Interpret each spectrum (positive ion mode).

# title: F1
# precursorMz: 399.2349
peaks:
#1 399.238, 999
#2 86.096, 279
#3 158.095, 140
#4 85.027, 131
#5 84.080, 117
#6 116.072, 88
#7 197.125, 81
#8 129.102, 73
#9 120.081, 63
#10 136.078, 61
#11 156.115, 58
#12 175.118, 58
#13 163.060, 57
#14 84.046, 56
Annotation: [M+H]+ of C17H30N6O5; a weak lead is CC(C)CC(NC(=O)C1CCC(=O)N1)C(=O)NC(CCCN=C(N)N)C(=O)O or something close to it. A better scan would help confirm this. Retention time: 119 s.
Annotated peaks: 399.238 = precursor; 197.125 = C5H17N4O4+; 175.118 = C6H15N4O2+; 163.060 = C6H11O5+; 129.102 = C6H13N2O+; 120.081 = C8H10N+; 116.072 = C5H10NO2+; 86.096 = C5H12N+; 84.080 = C5H10N+
Candidates for C17H30N6O5 [M+H]+, with the chance of each: 0.21 CC(C)CC(NC(=O)C1CCC(=O)N1)C(=O)NC(CCCN=C(N)N)C(=O)O; 0.12 Pyroglutamylisoleucylarginine, CCC(C)C(NC(=O)C1CCC(=O)N1)C(=O)NC(CCCN=C(N)N)C(=O)O; 0.67 something else

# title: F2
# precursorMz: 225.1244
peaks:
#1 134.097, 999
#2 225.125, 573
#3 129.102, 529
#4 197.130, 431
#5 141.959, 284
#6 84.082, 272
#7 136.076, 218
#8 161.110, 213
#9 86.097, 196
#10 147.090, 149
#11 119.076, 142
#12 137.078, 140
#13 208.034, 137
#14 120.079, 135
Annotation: Best ion formula, uncertain: C11H17N2O3+. Retention time: 119 s.

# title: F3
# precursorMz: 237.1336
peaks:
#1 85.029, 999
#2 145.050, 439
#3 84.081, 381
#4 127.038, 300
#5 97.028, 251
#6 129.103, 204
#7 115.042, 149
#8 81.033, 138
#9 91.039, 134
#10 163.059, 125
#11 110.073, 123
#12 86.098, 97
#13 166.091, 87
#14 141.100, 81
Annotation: Fragments with one fitting formula: 91.039 C3H7O3+, 84.081 C5H10N+. Possible markers: 84.081 (lysine or pipecolate immonium). Retention time: 120 s.

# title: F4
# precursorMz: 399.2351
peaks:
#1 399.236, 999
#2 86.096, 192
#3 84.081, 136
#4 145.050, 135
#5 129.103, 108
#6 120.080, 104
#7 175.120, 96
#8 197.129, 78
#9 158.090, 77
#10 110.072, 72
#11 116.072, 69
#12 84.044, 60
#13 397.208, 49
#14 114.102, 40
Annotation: [M+H]+ of C17H30N6O5; a weak lead is CC(C)CC(NC(=O)C1CCC(=O)N1)C(=O)NC(CCCN=C(N)N)C(=O)O or something close to it. A better scan would help confirm this. Retention time: 120 s.
Annotated peaks: 399.236 = precursor; 197.129 = C10H17N2O2+; 129.103 = C6H13N2O+; 120.080 = C8H10N+; 116.072 = C5H10NO2+; 114.102 = C5H12N3+; 110.072 = C5H8N3+; 86.096 = C5H12N+; 84.081 = C5H10N+; 84.044 = C4H6NO+
Candidates for C17H30N6O5 [M+H]+, with the chance of each: 0.21 CC(C)CC(NC(=O)C1CCC(=O)N1)C(=O)NC(CCCN=C(N)N)C(=O)O; 0.12 Pyroglutamylisoleucylarginine, CCC(C)C(NC(=O)C1CCC(=O)N1)C(=O)NC(CCCN=C(N)N)C(=O)O; 0.67 something else

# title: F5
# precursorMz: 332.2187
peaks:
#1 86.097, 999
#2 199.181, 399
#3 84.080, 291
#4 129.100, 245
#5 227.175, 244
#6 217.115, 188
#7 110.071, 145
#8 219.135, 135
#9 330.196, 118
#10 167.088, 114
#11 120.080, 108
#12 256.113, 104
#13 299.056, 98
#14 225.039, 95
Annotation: Best ion formula, uncertain: C15H30N3O5+. Retention time: 120 s.
Annotated peaks: 227.175 = C12H23N2O2+; 219.135 = C9H19N2O4+; 199.181 = C11H23N2O+; 110.071 = C5H8N3+; 86.097 = C5H12N+; 84.080 = C5H10N+
Candidates for C15H29N3O5 [M+H]+, with the chance of each: 0.14 Ile-Ile-Ser, CCC(C)C(N)C(=O)NC(C(=O)NC(CO)C(=O)O)C(C)CC; 0.10 Ile-Leu-Ser, CCC(C)C(N)C(=O)NC(CC(C)C)C(=O)NC(CO)C(=O)O; 0.08 Leu-Ile-Ser, CCC(C)C(NC(=O)C(N)CC(C)C)C(=O)NC(CO)C(=O)O; 0.06 Ile-Ser-Ile, CCC(C)C(N)C(=O)NC(CO)C(=O)NC(C(=O)O)C(C)CC; 0.05 Leu-Leu-Ser, CC(C)CC(N)C(=O)NC(CC(C)C)C(=O)NC(CO)C(=O)O; 0.57 something else

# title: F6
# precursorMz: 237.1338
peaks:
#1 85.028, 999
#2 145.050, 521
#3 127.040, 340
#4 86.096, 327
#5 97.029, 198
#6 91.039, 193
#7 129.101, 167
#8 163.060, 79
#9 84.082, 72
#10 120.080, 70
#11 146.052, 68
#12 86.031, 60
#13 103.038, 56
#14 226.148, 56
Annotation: Fragments with one fitting formula: 103.038 C4H7O3+, 91.039 C3H7O3+, 86.096 C5H12N+. Possible markers: 86.096 (leucine or isoleucine immonium). Retention time: 121 s.

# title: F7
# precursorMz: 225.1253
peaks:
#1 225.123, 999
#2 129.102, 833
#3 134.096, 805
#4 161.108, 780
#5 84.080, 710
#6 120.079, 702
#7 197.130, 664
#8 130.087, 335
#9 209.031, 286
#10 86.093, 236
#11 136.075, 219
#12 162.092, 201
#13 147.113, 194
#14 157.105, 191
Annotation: Best ion formula, uncertain: C11H17N2O3+. A better scan would help confirm this. Retention time: 121 s.
Annotated peaks: 225.123 = precursor; 197.130 = C10H17N2O2+ loss of CO; 162.092 = C10H12NO+ loss of CH5NO2; 161.108 = C10H13N2+ loss of CH2O2 + H2O; 136.075 = C8H10NO+ loss of C3H7NO2; 134.096 = C9H12N+ loss of C2H5NO3; 130.087 = C6H12NO2+ loss of C5H5NO; 129.102 = C6H13N2O+ loss of C5H4O2; 84.080 = C5H10N+

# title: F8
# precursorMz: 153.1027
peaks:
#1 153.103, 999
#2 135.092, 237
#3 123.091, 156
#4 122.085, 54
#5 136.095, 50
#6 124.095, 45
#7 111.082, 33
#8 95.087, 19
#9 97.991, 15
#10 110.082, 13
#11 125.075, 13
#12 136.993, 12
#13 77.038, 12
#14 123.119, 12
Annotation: C8H13N2O+; most likely C8H12N2O as [M+H]+. No structure assigned. A better scan would help confirm this. Retention time: 122 s.
Annotated peaks: 153.103 = precursor; 135.092 = C8H11N2+ loss of H2O; 123.091 = C7H11N2+ loss of CH2O; 122.085 = C7H10N2+•; 111.082 = C7H11O+ loss of CH2N2; 77.038 = C6H5+ loss of C2H8N2O

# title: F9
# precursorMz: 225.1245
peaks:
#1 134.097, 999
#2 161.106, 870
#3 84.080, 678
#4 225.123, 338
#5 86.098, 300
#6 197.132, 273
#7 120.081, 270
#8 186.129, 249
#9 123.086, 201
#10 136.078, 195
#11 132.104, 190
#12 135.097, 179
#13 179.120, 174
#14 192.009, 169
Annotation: Best ion formula, uncertain: C11H17N2O3+. A better scan would help confirm this. Retention time: 122 s.

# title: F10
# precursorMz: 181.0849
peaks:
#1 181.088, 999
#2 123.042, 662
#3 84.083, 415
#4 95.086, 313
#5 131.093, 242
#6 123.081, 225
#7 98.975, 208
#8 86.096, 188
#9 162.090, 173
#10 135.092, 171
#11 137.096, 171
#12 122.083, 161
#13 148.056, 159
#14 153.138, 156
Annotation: Reads as inorganic or metal-containing ion. A better scan would help confirm this. Retention time: 122 s.

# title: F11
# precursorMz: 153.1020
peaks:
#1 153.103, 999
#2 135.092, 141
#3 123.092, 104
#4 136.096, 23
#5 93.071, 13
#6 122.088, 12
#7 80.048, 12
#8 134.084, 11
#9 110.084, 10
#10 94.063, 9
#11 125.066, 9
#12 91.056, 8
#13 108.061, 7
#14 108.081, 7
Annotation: C8H13N2O+; most likely C8H12N2O as [M+H]+. No structure assigned. A better scan would help confirm this. Retention time: 123 s.
Annotated peaks: 153.103 = precursor; 135.092 = C8H11N2+ loss of H2O; 123.092 = C7H11N2+ loss of CH2O; 108.081 = C7H10N+ loss of CH3NO
Candidates for C8H12N2O [M+H]+, with the chance of each: 0.30 2-(3,6-dimethylpyrazin-2-yl)ethanol, Cc1cnc(C)c(CCO)n1; 0.06 2-(5,6-dimethylpyrazin-2-yl)ethanol, Cc1ncc(CCO)nc1C; 0.05 Cc1cnc(CCO)c(C)n1 (in silico); 0.59 something else

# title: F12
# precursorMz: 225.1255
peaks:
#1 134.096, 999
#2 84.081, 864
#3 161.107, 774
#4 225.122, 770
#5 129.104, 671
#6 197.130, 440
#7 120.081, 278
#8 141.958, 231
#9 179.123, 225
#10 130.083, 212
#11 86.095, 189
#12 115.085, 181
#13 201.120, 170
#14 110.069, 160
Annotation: C11H17N2O3+; most likely C11H16N2O3 as [M+H]+. No structure assigned. A better scan would help confirm this. Retention time: 123 s.
Annotated peaks: 225.122 = precursor; 197.130 = C10H17N2O2+ loss of CO; 161.107 = C10H13N2+ loss of CH2O2 + H2O; 134.096 = C9H12N+ loss of C2H5NO3; 120.081 = C8H10N+; 84.081 = C5H10N+

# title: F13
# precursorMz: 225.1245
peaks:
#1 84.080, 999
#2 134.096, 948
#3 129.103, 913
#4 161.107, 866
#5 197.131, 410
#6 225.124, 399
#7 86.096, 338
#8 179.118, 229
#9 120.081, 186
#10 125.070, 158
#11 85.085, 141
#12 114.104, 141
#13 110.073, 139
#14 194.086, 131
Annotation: Best ion formula, uncertain: C11H17N2O3+. Retention time: 124 s.
Annotated peaks: 225.124 = precursor; 179.118 = C10H15N2O+ loss of CH2O2; 161.107 = C10H13N2+ loss of CH2O2 + H2O; 134.096 = C9H12N+ loss of C2H5NO3; 129.103 = C6H13N2O+ loss of C5H4O2; 120.081 = C8H10N+; 84.080 = C5H10N+

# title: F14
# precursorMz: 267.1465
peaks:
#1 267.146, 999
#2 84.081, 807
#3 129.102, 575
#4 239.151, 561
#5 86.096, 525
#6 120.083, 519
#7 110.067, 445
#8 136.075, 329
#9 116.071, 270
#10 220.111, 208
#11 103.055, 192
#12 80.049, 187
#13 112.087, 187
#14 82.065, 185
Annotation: Best ion formula, uncertain: C12H19N4O3+. A better scan would help confirm this. Retention time: 124 s.
Annotated peaks: 267.146 = precursor; 239.151 = C11H19N4O2+ loss of CO; 136.075 = C8H10NO+; 129.102 = C6H13N2O+; 116.071 = C5H10NO2+; 112.087 = C5H10N3+; 103.055 = C8H7+; 86.096 = C5H12N+; 84.081 = C5H10N+; 82.065 = C5H8N+; 80.049 = C5H6N+

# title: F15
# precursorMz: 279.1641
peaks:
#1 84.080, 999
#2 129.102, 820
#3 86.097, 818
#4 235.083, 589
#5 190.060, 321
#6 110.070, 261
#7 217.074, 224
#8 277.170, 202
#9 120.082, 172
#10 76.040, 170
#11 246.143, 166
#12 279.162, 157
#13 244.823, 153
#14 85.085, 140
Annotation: Fragments with one fitting formula: 120.082 C8H10N+, 86.097 C5H12N+, 84.080 C5H10N+, 76.040 C2H6NO2+. Possible markers: 120.082 (phenylalanine immonium), 86.097 (leucine or isoleucine immonium), 84.080 (lysine or pipecolate immonium). Retention time: 124 s.

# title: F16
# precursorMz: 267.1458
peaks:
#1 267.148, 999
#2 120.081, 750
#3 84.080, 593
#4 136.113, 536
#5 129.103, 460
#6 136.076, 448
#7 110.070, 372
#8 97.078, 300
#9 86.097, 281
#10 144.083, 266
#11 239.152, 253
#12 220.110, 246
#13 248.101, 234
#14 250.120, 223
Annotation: Mass differences fit CO to 239.152. Ranked ion formulas (unconfirmed): C12H19N4O3+ 0.80. The first would be C12H18N4O3 as [M+H]+. Under C12H19N4O3+: peaks explained: 250.120 C12H16N3O3+, 239.152 C11H19N4O2+, 136.113 C9H14N+, 136.076 C8H10NO+, 129.103 C6H13N2O+, 120.081 C8H10N+, 86.097 C5H12N+, 84.080 C5H10N+. Retention time: 125 s.

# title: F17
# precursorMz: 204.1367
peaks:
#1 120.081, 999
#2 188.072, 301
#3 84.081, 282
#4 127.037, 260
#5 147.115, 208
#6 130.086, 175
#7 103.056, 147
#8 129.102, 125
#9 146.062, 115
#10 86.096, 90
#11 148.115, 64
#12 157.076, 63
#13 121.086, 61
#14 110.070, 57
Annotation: Fragments with one fitting formula: 120.081 C8H10N+, 84.081 C5H10N+. Possible markers: 120.081 (phenylalanine immonium), 84.081 (lysine or pipecolate immonium). Retention time: 125 s.

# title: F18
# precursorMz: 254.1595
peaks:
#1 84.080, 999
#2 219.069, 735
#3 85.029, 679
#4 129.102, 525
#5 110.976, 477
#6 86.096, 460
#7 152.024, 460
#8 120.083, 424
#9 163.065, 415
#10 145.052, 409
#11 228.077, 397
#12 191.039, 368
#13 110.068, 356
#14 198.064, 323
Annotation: Best ion formula, uncertain: C10H24NO6+. This ion alone may not settle the call. Much of the strong signal is not assigned to this ion. Retention time: 125 s.

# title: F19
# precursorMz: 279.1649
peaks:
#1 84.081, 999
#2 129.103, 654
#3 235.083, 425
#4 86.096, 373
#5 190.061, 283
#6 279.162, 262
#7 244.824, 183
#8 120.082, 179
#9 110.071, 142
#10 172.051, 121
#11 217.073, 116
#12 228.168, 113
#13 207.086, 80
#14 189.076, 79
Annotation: Fragments with one fitting formula: 129.103 C6H13N2O+, 120.082 C8H10N+, 86.096 C5H12N+, 84.081 C5H10N+. Possible markers: 120.082 (phenylalanine immonium), 86.096 (leucine or isoleucine immonium), 84.081 (lysine or pipecolate immonium). Retention time: 125 s.

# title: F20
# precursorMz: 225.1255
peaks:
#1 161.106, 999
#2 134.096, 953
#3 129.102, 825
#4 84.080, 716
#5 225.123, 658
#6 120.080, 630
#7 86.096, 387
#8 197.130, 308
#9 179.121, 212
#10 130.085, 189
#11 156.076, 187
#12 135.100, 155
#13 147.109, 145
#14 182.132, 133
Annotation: C11H17N2O3+; most likely C11H16N2O3 as [M+H]+. No structure assigned. Class: Carboxylic acids and derivatives. Retention time: 125 s.
Annotated peaks: 225.123 = precursor; 197.130 = C10H17N2O2+ loss of CO; 134.096 = C9H12N+ loss of C2H5NO3; 129.102 = C6H13N2O+ loss of C5H4O2; 120.080 = C8H10N+; 86.096 = C5H12N+; 84.080 = C5H10N+

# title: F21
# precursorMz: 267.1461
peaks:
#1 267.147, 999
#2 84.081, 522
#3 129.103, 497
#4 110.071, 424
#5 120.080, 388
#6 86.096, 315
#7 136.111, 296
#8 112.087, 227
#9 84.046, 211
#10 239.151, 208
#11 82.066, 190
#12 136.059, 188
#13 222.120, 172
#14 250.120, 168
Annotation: Best ion formula, uncertain: C12H19N4O3+. A better scan would help confirm this. Retention time: 126 s.
Annotated peaks: 267.147 = precursor; 250.120 = C12H16N3O3+ loss of NH3; 239.151 = C11H19N4O2+ loss of CO; 129.103 = C6H13N2O+; 112.087 = C5H10N3+; 110.071 = C5H8N3+; 86.096 = C5H12N+; 84.081 = C5H10N+; 82.066 = C5H8N+

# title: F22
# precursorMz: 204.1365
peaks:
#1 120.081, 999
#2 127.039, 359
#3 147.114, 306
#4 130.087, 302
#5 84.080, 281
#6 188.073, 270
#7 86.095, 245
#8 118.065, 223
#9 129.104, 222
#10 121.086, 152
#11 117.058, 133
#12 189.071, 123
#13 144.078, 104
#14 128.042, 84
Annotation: Mass differences fit C2H5NO2 to 129.104. Fragments with one fitting formula: 130.087 C6H12NO2+, 120.081 C8H10N+, 118.065 C8H8N+. Possible markers: 120.081 (phenylalanine immonium). Retention time: 126 s.

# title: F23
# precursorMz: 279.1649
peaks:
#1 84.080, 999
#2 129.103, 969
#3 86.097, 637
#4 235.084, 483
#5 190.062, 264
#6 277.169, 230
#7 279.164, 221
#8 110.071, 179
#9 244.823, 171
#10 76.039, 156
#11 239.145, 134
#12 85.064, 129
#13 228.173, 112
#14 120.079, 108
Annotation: Fragments with one fitting formula: 86.097 C5H12N+, 84.080 C5H10N+, 76.039 C2H6NO2+. Possible markers: 86.097 (leucine or isoleucine immonium), 84.080 (lysine or pipecolate immonium). Retention time: 126 s.

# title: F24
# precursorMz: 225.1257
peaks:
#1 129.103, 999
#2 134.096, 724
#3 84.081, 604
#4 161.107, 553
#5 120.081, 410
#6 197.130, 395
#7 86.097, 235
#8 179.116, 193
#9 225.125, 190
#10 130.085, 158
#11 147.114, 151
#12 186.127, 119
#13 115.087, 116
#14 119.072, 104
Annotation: C11H17N2O3+; most likely C11H16N2O3 as [M+H]+. No structure assigned. Class: Carboxylic acids and derivatives. Retention time: 126 s.
Annotated peaks: 225.125 = precursor; 161.107 = C10H13N2+ loss of CH2O2 + H2O; 134.096 = C9H12N+ loss of C2H5NO3; 129.103 = C6H13N2O+ loss of C5H4O2; 120.081 = C8H10N+; 115.087 = C5H11N2O+; 86.097 = C5H12N+; 84.081 = C5H10N+

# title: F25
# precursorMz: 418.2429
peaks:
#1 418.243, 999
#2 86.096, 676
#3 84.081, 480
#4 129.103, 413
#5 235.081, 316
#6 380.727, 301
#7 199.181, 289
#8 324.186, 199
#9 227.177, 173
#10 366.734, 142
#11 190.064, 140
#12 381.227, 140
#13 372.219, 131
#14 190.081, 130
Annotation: Best ion formula, uncertain: C20H36NO8+. The call may need more than this one scan. Retention time: 127 s.

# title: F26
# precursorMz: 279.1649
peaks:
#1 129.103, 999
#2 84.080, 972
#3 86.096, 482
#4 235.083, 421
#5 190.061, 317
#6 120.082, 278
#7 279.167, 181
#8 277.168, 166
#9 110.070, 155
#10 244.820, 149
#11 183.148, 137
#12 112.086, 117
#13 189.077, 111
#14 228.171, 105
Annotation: Fragments with one fitting formula: 112.086 C5H10N3+, 86.096 C5H12N+, 84.080 C5H10N+. Possible markers: 86.096 (leucine or isoleucine immonium), 84.080 (lysine or pipecolate immonium). Retention time: 127 s.

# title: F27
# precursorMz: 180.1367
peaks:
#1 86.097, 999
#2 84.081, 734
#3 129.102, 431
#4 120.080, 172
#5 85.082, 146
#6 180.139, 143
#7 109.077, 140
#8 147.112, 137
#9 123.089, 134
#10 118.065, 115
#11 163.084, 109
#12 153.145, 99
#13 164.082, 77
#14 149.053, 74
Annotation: Fragments with one fitting formula: 120.080 C8H10N+, 86.097 C5H12N+, 84.081 C5H10N+. Possible markers: 120.080 (phenylalanine immonium), 86.097 (leucine or isoleucine immonium), 84.081 (lysine or pipecolate immonium). Retention time: 128 s.

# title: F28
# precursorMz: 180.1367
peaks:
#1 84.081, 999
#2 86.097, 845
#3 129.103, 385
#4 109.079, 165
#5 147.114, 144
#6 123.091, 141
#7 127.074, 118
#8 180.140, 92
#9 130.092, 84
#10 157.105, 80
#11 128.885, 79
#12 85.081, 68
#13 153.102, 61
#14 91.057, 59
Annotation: Fragments with one fitting formula: 86.097 C5H12N+, 84.081 C5H10N+. Possible markers: 86.097 (leucine or isoleucine immonium), 84.081 (lysine or pipecolate immonium). Retention time: 129 s.

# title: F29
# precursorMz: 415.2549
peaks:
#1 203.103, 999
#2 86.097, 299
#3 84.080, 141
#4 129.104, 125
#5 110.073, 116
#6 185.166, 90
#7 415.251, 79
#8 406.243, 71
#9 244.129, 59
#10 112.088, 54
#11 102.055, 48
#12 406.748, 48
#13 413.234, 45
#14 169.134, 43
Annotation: Best ion formula, uncertain: C19H35N4O6+. A better scan would help confirm this. Retention time: 129 s.
Annotated peaks: 415.251 = precursor; 244.129 = C10H18N3O4+; 203.103 = C8H15N2O4+; 185.166 = C10H21N2O+; 169.134 = C9H17N2O+; 102.055 = C4H8NO2+; 86.097 = C5H12N+; 84.080 = C5H10N+

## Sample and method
Organism: Eggerthella lenta
Mass spectrometer: maXis
Preparation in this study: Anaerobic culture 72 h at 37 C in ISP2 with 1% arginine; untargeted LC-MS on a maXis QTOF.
Method: maXis
Time: 72 h
Strain: 14A
Setting: anaerobic, 37 C
Medium: ISP2 with 1% arginine
Data set: UCSF E lenta cultures of 30 isolates
